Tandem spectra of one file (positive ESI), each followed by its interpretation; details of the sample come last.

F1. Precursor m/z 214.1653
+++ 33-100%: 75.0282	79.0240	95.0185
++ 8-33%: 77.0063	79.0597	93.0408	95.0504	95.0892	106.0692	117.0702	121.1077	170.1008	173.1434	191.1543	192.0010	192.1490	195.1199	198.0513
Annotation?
No confident match or formula. It comes off at 2.6 min.

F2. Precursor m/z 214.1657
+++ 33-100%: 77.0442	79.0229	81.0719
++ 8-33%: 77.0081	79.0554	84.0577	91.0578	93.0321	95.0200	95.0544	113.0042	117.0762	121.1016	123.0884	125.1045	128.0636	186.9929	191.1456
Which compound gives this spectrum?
Unassigned. It comes off at 2.6 min.

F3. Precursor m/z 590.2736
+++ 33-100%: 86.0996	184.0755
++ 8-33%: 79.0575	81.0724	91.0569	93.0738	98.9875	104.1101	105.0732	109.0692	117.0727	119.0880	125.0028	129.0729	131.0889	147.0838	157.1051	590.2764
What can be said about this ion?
Not annotated. It comes off at 2.5 min.

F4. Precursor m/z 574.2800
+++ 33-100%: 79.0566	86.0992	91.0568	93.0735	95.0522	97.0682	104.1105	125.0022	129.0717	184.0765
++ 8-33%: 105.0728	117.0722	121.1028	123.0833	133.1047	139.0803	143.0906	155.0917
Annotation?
No annotation. It comes off at 2.6 min.

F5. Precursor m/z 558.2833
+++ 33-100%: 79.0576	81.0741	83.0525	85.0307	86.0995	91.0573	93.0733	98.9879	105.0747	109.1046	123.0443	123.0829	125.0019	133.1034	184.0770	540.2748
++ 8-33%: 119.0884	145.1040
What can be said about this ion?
Neutral losses: H2O to 540.2748. It comes off at 2.6 min.

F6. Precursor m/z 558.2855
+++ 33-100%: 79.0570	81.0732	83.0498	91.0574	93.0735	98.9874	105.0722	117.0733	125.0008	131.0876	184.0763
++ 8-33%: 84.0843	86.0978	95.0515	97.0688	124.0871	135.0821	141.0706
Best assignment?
By mass alone: 141.0706 C11H9+, 83.0498 C5H7O+. It comes off at 2.6 min.

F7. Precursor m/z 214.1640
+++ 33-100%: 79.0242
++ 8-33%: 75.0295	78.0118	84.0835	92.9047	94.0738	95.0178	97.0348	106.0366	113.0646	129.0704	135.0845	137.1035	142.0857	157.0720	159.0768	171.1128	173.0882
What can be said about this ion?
Not annotated. It comes off at 2.5 min.

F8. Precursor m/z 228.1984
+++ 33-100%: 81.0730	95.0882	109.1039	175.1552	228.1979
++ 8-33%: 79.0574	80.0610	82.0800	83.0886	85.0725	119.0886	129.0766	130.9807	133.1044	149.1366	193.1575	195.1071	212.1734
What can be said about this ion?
No confident match or formula. It comes off at 2.6 min.

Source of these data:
Species: Mus musculus
Acquired on: maXis
Sample: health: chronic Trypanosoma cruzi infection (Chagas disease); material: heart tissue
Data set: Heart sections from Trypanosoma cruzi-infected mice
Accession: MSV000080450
